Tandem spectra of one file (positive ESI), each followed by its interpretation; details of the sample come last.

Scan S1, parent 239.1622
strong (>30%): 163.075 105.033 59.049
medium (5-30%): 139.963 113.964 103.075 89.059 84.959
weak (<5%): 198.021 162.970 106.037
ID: Fragments with one fitting formula: 89.059 C4H9O2+, 59.049 C3H7O+. No confident formula. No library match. Elutes at 15.0 min.

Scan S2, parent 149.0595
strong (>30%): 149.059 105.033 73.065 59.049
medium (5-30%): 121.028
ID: Composition C9H9O2+; not identified further. Elutes at 11.5 min.

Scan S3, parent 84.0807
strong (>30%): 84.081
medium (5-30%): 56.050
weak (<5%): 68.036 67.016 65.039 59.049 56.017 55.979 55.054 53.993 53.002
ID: Ion C5H10N+, likely [M+H]+ of C5H9N; structure open. Elutes at 15.0 min.

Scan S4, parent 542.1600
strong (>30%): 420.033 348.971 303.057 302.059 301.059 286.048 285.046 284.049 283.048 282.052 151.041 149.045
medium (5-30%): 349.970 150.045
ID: Ranked ion formulas (unconfirmed): C22H28N3O13+, score 0.09. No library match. Elutes at 13.0 min.

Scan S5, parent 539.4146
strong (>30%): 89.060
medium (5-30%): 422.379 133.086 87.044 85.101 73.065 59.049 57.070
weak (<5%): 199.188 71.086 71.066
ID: [M+H]+ of C28H58O9; probably Octaethylene glycol monododecyl ether, CCCCCCCCCCCCOCCOCCOCCOCCOCCOCCOCCOCCO or a near isomer. Likely class: Organooxygen compounds. Elutes at 11.3 min.
Ranked candidates for C28H58O9 [M+H]+: 70% Octaethylene glycol monododecyl ether, CCCCCCCCCCCCOCCOCCOCCOCCOCCOCCOCCOCCO | 30% not listed
Peak assignments: 133.086: C6H13O3+ | 89.060: C4H9O2+ | 87.044: C4H7O2+ | 85.101: C6H13+ | 73.065: C4H9O+ | 71.086: C5H11+ | 59.049: C3H7O+ | 57.070: C4H9+

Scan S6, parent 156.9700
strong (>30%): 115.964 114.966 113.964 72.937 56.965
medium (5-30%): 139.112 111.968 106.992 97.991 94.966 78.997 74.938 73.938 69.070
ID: Mass differences fit HNCO to 113.964. No confident formula. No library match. Elutes at 14.9 min.

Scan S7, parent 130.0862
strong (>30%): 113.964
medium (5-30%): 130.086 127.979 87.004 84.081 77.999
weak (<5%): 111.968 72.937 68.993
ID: Tentative composition C6H12NO2+. This spectrum alone may not be enough to confirm it. Much of the strong signal is not assigned to this ion. Elutes at 14.6 min.

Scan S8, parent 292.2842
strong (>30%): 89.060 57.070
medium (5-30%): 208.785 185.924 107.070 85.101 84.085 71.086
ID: [M+NH4]+ of C16H34O3; probably 2-(2-dodecoxyethoxy)ethanol, CCCCCCCCCCCCOCCOCCO or a near isomer. Likely class: Organooxygen compounds. Elutes at 11.6 min.
Ranked candidates for C16H34O3 [M+NH4]+: 73% 2-(2-dodecoxyethoxy)ethanol, CCCCCCCCCCCCOCCOCCO | 3% 2-[2-(10-methylundecoxy)ethoxy]ethanol, CC(C)CCCCCCCCCOCCOCCO | 24% not listed
Peak assignments: 107.070: C4H11O3+ | 85.101: C6H13+ | 71.086: C5H11+ | 57.070: C4H9+

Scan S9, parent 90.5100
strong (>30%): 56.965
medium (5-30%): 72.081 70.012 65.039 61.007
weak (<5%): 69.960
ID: No confident formula. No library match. Elutes at 14.4 min.

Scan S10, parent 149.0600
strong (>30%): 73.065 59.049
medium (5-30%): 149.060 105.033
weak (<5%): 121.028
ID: Ion C9H9O2+, likely [M+H]+ of C9H8O2; structure open. Elutes at 12.4 min.

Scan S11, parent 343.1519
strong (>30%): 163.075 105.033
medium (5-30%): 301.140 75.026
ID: [M+H]+ of C20H22O5; best candidate, uncertain: Di(propylene glycol) dibenzoate, CC(COCC(C)OC(=O)c1ccccc1)OC(=O)c1ccccc1. Likely class: Benzene and substituted derivatives. Elutes at 11.3 min.
Ranked candidates for C20H22O5 [M+H]+: 59% Di(propylene glycol) dibenzoate, CC(COCC(C)OC(=O)c1ccccc1)OC(=O)c1ccccc1 | 11% 2-(2-benzoyloxypropoxy)propyl benzoate, CC(COC(=O)c1ccccc1)OCC(C)OC(=O)c1ccccc1 | 10% 3-(3-benzoyloxypropoxy)propyl benzoate, O=C(OCCCOCCCOC(=O)c1ccccc1)c1ccccc1 | 9% 2-(1-benzoyloxypropan-2-yloxy)propyl benzoate, CC(COC(=O)c1ccccc1)OC(C)COC(=O)c1ccccc1 | 11% not listed
Peak assignments: 301.140: C18H21O4+ | 163.075: C10H11O2+ | 105.033: C7H5O+

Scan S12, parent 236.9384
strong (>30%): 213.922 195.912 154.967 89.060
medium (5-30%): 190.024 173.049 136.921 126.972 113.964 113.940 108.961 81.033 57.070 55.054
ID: Likely inorganic or metal-containing ion. Elutes at 14.9 min.

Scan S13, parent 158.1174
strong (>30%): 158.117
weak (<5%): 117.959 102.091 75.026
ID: Ion C8H16NO2+, likely [M+H]+ of C8H15NO2; structure open. Elutes at 12.3 min.

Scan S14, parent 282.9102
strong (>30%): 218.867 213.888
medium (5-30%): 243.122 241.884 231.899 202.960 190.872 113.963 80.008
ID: Likely inorganic or metal-containing ion. Elutes at 14.7 min.

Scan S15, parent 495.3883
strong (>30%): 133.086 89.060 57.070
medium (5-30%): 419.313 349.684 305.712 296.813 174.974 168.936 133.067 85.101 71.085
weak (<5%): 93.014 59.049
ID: Ion C26H55O8+, likely [M+H]+ of C26H54O8; structure open. Likely class: Organooxygen compounds. Elutes at 11.3 min.
Ranked candidates for C26H54O8 [M+H]+: 48% Dodecylheptaglycol, CCCCCCCCCCCCOCCOCCOCCOCCOCCOCCOCCO | 52% not listed
Peak assignments: 133.086: C6H13O3+ | 89.060: C4H9O2+ | 85.101: C6H13+ | 71.085: C5H11+ | 59.049: C3H7O+ | 57.070: C4H9+

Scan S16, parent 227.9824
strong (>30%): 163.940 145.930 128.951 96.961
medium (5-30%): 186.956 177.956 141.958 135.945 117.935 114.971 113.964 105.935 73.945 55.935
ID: Likely inorganic or metal-containing ion. Elutes at 14.9 min.

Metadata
Listed for the study as a whole: Bacteria, Fungi
Acquired on: Q Exactive Plus
Study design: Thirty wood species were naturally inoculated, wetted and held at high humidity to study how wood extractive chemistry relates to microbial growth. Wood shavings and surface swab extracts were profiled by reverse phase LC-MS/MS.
Run details: method: reverse phase LC-MS/MS, Q Exactive Plus; material: wood shavings extract; extract: 50% methanol soak
Study: Chemical composition of material extractives influences microbial growth and dynamics on wetted wood materials
Keywords: metabolomics, built environment, wood
Repository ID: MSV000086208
